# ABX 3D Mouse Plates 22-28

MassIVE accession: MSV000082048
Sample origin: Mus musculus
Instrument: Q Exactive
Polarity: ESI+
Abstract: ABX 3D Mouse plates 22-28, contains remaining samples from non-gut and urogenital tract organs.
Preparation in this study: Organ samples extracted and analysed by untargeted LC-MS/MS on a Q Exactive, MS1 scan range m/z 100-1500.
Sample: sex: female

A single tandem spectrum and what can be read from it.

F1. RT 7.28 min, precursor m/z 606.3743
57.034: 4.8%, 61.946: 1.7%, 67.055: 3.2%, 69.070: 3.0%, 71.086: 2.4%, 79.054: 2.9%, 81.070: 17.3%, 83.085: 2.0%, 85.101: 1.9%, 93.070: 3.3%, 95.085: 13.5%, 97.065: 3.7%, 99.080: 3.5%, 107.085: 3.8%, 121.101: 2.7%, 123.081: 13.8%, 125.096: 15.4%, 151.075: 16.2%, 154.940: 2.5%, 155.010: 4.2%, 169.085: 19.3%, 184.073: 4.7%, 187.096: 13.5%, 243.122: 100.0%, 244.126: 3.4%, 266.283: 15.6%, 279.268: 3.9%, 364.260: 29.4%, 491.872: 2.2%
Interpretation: Best ion formula, uncertain: C30H57NO9P+.
Assigned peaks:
  57.034 = C3H5O+
  81.070 = C6H9+
  95.085 = C7H11+
  123.081 = C8H11O+
  125.096 = C8H13O+
  151.075 = C9H11O2+
  155.010 = C3H8O5P+
  169.085 = C9H13O3+
  184.073 = C5H15NO4P+
  187.096 = C9H15O4+
  243.122 = C12H19O5+
  364.260 = C18H39NO4P+
